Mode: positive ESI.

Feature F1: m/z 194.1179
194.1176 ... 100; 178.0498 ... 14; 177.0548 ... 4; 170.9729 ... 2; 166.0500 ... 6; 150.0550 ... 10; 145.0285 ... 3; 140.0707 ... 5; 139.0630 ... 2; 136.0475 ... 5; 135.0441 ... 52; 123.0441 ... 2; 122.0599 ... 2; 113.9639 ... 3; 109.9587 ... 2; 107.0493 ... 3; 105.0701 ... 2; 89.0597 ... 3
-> Ion C11H16NO2+, likely [M+H]+ of C11H15NO2; structure open. Estimated probability 0.72. Observed at 1.4 min.
Peak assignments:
- 107.0493 C7H7O+ loss of C4H9NO
- 123.0441 C7H7O2+ loss of C4H9N
- 135.0441 C8H7O2+ loss of C3H9N
- 140.0707 C7H10NO2+ loss of C4H6
- 150.0550 C8H8NO2+ loss of C3H8
- 194.1176 precursor

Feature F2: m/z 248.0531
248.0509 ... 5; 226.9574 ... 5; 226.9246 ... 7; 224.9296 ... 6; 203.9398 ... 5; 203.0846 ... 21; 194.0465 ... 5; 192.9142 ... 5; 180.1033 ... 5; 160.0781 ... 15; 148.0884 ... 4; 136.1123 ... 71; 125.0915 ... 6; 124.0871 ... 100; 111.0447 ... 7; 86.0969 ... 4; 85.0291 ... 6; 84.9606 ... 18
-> Ion formula C10H11NNaO5+; adduct and structure open. Another ion of the same compound would help confirm this. Some main peaks are unassigned, so the spectrum may be mixed. Observed at 1.6 min.

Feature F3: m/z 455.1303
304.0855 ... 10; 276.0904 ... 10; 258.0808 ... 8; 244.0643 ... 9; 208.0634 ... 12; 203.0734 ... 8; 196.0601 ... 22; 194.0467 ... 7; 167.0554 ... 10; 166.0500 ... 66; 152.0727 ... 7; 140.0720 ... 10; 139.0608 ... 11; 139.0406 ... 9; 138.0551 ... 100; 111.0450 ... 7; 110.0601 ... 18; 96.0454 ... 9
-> Fragments with one fitting formula: 111.0450 C6H7O2+, 96.0454 C5H6NO+. Observed at 1.5 min.

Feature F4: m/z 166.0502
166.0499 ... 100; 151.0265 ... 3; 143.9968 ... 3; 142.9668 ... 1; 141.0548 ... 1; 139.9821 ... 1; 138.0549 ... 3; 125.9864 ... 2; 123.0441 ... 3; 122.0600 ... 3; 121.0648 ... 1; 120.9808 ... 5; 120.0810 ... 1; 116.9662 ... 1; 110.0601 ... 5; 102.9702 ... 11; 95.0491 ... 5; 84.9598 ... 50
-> Reads as calcium adduct ion (CaC2H12N3O3+). Estimated probability 0.59. Observed at 1.5 min.

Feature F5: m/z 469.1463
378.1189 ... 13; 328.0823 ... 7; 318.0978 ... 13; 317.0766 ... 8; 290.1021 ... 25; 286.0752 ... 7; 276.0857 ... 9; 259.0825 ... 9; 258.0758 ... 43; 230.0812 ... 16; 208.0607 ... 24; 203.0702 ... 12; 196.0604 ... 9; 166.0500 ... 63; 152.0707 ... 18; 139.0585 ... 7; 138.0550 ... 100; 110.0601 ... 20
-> Formula candidates: C20H25N2O11+ (97% of fragment height). Observed at 1.5 min.

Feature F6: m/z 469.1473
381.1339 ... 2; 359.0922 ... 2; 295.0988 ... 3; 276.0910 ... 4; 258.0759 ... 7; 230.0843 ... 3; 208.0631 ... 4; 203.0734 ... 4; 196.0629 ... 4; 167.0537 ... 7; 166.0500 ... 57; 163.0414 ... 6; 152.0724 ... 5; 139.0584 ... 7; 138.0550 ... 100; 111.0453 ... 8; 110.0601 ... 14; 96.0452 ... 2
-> Likely metal adduct ion. Estimated probability 0.52. Observed at 1.6 min.

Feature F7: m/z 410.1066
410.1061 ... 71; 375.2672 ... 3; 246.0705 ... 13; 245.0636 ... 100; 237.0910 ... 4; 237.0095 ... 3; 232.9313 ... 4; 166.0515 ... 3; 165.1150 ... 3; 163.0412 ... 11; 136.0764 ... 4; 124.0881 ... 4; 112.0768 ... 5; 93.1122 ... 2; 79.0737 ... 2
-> Formula candidates: C22H20NO5S+ (71% of fragment height). Observed at 1.6 min.

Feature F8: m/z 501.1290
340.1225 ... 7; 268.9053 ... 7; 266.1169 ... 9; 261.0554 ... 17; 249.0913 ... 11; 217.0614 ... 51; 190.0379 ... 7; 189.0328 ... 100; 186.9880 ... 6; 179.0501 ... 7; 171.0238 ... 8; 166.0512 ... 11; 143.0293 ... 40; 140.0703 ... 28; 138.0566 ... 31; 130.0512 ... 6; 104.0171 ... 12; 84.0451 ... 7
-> Fragments with one fitting formula: 84.0451 C4H6NO+. Formula candidates: C19H25N4O10S+ (90% of fragment height). Observed at 1.5 min.

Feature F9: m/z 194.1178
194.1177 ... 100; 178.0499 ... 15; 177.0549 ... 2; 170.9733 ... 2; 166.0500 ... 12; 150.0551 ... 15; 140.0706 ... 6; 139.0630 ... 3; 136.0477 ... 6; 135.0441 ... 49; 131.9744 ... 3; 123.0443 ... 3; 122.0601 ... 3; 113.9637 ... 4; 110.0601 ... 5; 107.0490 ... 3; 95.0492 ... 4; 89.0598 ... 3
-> Ion C11H16NO2+, likely [M+H]+ of C11H15NO2; structure open. Estimated probability 0.72. Observed at 1.7 min.
Peak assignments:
- 95.0492 C6H7O+ loss of C5H9NO
- 107.0490 C7H7O+ loss of C4H9NO
- 110.0601 C6H8NO+ loss of C5H8O
- 122.0601 C7H8NO+ loss of C4H8O
- 123.0443 C7H7O2+ loss of C4H9N
- 135.0441 C8H7O2+ loss of C3H9N
- 140.0706 C7H10NO2+ loss of C4H6
- 150.0551 C8H8NO2+ loss of C3H8
- 194.1177 precursor

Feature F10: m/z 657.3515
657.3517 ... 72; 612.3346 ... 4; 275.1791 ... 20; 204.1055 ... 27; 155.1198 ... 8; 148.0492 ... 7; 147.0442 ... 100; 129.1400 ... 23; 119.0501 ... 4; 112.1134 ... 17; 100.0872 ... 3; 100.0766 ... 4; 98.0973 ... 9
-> Tentative composition C34H49N4O9+. Estimated probability 0.74. Observed at 1.5 min.
Peak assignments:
- 98.0973 C6H12N+
- 147.0442 C9H7O2+
- 275.1791 C21H23+
- 657.3517 precursor
Ranked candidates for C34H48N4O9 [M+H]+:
- O=C1CC(c2ccc(O)cc2)NCCCNCCCCN(C(=O)C=Cc2ccc(OC3OC(CO)C(O)C(O)C3O)cc2)CCCN1 (in silico): 0.11
- O=C1CC(c2ccc(OC3OC(CO)C(O)C(O)C3O)cc2)NCCCNCCCCN(C(=O)C=Cc2ccc(O)cc2)CCCN1 (in silico): 0.03
- not listed: 0.86

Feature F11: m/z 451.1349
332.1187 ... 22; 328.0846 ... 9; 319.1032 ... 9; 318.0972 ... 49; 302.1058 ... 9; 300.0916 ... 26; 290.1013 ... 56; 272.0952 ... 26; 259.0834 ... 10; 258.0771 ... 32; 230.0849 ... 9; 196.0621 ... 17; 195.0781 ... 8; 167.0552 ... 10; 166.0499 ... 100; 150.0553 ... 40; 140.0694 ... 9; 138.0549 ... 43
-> Tentative composition C20H23N2O10+. Another ion of the same compound would help confirm this. Estimated probability 0.53. Observed at 1.5 min.
Peak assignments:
- 138.0549 C7H8NO2+
- 150.0553 C8H8NO2+
- 166.0499 C8H8NO3+
- 196.0621 C12H8N2O+•
- 258.0771 C14H12NO4+
- 272.0952 C18H12N2O+•
- 290.1013 C15H16NO5+
- 318.0972 C16H16NO6+

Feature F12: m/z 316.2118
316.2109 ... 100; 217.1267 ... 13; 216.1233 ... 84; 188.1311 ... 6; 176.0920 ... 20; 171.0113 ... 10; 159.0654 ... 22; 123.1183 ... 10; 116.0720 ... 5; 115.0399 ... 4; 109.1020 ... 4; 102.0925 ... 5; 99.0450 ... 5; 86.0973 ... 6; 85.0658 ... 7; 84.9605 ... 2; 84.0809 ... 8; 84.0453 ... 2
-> [M+H]+ of C16H29NO5; best candidate, uncertain: COC(=O)CCC(=O)OCCN1C(C)(C)CC(O)CC1(C)C. Estimated probability 0.63. Observed at 1.5 min.
Peak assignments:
- 84.0809 C5H10N+
- 85.0658 C5H9O+
- 86.0973 C5H12N+
- 99.0450 C5H7O2+
- 109.1020 C8H13+
- 115.0399 C5H7O3+
- 159.0654 C7H11O4+
- 176.0920 C7H14NO4+
- 216.1233 C10H18NO4+
- 316.2109 precursor
Ranked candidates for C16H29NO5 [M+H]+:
- COC(=O)CCC(=O)OCCN1C(C)(C)CC(O)CC1(C)C: 0.63
- C=C(CC(=O)OC)OOCCN1C(C)(C)CC(O)CC1(C)C: 0.06
- COC(=O)CCC(=O)OCCN1C(C)(C)CCC(O)C1(C)C: 0.03
- not listed: 0.28

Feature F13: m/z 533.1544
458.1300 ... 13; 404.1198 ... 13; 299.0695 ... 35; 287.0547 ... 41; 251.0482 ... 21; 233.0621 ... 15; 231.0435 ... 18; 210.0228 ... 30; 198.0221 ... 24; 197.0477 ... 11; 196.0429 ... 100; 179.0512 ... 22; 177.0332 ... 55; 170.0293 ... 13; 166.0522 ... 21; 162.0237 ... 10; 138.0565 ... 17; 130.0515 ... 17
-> Ion C20H29N4O11S+, likely [M+H]+ of C20H28N4O11S; structure open. Likely class: Carboxylic acids and derivatives. Estimated probability 0.78. Observed at 1.5 min.
Peak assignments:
- 170.0293 C3H8NO7+
- 179.0512 C8H9N3S+•
- 196.0429 C9H10NO2S+
- 198.0221 C8H8NO3S+
- 210.0228 C9H8NO3S+
- 299.0695 C12H15N2O5S+
- 404.1198 C16H22NO11+

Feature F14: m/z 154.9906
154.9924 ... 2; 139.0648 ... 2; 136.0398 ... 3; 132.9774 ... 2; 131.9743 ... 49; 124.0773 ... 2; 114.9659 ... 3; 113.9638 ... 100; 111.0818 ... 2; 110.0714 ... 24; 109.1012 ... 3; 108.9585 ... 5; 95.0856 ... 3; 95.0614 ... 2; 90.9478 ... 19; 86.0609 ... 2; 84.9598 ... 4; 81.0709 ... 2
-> Likely inorganic or metal-containing ion. Estimated probability 0.80. Observed at 1.6 min.

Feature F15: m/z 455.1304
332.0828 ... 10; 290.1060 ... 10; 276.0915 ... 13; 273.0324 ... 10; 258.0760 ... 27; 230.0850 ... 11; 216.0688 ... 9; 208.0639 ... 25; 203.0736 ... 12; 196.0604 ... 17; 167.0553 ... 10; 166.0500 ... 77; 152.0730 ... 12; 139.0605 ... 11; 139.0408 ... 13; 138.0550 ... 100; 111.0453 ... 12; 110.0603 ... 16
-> Fragments with one fitting formula: 110.0603 C6H8NO+. Observed at 1.6 min.

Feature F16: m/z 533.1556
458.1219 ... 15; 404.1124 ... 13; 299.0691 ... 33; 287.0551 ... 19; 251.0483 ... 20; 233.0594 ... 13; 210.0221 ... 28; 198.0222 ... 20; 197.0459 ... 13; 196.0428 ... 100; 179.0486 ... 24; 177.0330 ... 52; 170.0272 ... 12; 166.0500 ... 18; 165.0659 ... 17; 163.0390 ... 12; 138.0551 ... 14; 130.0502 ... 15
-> Ion C20H29N4O11S+, likely [M+H]+ of C20H28N4O11S; structure open. Likely class: Carboxylic acids and derivatives. Estimated probability 0.79. Observed at 1.6 min.
Peak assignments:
- 130.0502 C5H8NO3+
- 138.0551 C7H8NO2+
- 163.0390 C9H7O3+
- 165.0659 C8H9N2O2+
- 166.0500 C8H8NO3+
- 170.0272 C7H8NO2S+
- 196.0428 C9H10NO2S+
- 198.0222 C8H8NO3S+
- 210.0221 C9H8NO3S+
- 299.0691 C12H15N2O5S+
- 404.1124 C15H22N3O8S+
- 458.1219 C18H24N3O9S+ loss of C2H5NO2

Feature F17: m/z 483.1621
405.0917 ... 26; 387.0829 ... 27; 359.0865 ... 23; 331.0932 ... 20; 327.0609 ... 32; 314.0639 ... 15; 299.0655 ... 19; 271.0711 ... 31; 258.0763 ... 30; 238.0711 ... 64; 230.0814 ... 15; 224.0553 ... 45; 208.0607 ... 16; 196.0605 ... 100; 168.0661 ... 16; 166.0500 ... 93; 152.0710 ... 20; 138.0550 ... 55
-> Fragments with one fitting formula: 168.0661 C8H10NO3+, 152.0710 C8H10NO2+. Formula candidates: C21H27N2O11+ (95% of fragment height). Observed at 1.6 min.

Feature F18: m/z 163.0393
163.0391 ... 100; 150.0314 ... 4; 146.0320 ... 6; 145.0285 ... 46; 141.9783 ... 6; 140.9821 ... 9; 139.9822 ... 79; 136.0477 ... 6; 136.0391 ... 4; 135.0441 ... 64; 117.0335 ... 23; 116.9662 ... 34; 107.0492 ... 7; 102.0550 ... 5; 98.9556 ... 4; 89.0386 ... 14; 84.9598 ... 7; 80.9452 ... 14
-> Tentative composition C9H7O3+. Estimated probability 0.81. Observed at 1.6 min.
Peak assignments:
- 89.0386 C7H5+ loss of C2H2O3
- 107.0492 C7H7O+ loss of C2O2
- 117.0335 C8H5O+ loss of CH2O2
- 135.0441 C8H7O2+ loss of CO
- 145.0285 C9H5O2+ loss of H2O
- 163.0391 precursor
Ranked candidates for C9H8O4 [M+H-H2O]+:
- Caffeic acid, O=C(O)C=Cc1ccc(O)c(O)c1: 0.30
- not listed: 0.70

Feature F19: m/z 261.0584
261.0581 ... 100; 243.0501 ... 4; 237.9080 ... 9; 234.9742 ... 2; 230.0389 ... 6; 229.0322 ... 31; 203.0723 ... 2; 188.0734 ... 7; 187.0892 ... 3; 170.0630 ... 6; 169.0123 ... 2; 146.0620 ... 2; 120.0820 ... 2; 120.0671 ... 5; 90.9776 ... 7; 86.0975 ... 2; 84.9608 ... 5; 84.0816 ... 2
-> Tentative composition C8H14NaO8+. Observed at 1.4 min.

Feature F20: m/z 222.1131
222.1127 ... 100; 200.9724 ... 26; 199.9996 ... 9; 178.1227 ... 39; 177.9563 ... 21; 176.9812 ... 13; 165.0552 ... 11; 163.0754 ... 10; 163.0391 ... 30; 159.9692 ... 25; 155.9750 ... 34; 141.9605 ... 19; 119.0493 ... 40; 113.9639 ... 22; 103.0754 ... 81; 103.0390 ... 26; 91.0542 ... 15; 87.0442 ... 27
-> Tentative composition C12H16NO3+. Estimated probability 0.88. Observed at 1.5 min.
Peak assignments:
- 87.0442 C4H7O2+
- 91.0542 C7H7+
- 103.0390 C4H7O3+
- 103.0754 C5H11O2+
- 119.0493 C8H7O+
- 163.0391 C9H7O3+ loss of C3H9N
- 163.0754 C10H11O2+ loss of C2H5NO
- 165.0552 C9H9O3+ loss of C3H7N
- 178.1227 C11H16NO+ loss of CO2
- 222.1127 precursor

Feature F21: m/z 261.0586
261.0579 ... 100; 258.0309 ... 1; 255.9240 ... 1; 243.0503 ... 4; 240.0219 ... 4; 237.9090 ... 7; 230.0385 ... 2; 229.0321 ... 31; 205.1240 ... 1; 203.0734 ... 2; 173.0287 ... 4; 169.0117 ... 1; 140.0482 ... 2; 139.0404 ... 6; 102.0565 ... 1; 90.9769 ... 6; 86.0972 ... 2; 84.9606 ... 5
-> Ion C8H14NaO8+, likely [M+Na]+ of C8H14O8; structure open. Estimated probability 0.75. Observed at 1.5 min.
Peak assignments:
- 169.0117 C5H6NaO5+ loss of C3H8O3
- 173.0287 C3H9O8+ loss of C5H5Na
- 229.0321 C7H10NaO7+ loss of CH4O
- 261.0579 precursor
Ranked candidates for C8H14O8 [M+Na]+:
- COC1(C(=O)O)OC(CO)C(O)C(O)C1O: 0.15
- COC(C(O)C(=O)O)C(OC)C(O)C(=O)O (in silico): 0.05
- not listed: 0.80

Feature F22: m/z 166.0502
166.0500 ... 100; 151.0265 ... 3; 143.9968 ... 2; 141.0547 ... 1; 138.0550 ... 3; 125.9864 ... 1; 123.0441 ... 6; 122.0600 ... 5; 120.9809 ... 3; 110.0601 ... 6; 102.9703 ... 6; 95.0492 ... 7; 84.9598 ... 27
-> Ion formula C8H8NO3+; adduct and structure open. May be an in-source fragment. Observed at 1.6 min.

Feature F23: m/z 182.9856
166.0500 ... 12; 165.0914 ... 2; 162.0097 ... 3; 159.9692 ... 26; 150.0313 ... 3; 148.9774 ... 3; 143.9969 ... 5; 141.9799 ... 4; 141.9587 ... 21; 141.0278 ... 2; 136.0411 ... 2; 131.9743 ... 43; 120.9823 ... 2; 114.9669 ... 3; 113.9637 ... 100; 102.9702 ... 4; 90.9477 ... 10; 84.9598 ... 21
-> Likely inorganic or metal-containing ion. Estimated probability 0.80. Observed at 1.5 min.

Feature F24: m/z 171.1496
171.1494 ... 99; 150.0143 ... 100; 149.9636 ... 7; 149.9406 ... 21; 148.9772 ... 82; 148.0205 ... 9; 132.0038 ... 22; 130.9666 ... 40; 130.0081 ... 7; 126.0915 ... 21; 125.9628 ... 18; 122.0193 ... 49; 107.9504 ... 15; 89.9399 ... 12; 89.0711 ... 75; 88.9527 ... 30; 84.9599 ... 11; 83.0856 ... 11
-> Ion formula C9H19N2O+; adduct and structure open. May be an in-source fragment. Some main peaks are unassigned, so the spectrum may be mixed. Observed at 1.5 min.

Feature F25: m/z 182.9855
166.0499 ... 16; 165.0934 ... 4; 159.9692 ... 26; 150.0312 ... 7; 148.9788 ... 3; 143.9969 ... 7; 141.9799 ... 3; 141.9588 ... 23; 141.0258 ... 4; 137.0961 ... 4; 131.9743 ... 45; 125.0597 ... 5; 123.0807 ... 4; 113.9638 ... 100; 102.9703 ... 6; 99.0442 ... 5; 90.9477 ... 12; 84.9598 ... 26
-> Likely inorganic or metal-containing ion. Estimated probability 0.80. Observed at 1.6 min.

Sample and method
Source: Zea mays
Mass spectrometer: Q-Exactive
Preparation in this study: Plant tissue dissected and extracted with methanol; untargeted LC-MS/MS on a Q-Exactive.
Treatment: untreated control
Extract: methanol
Material: corn plant tissue
Data set: Corn-Bacillus Interaction V
Repository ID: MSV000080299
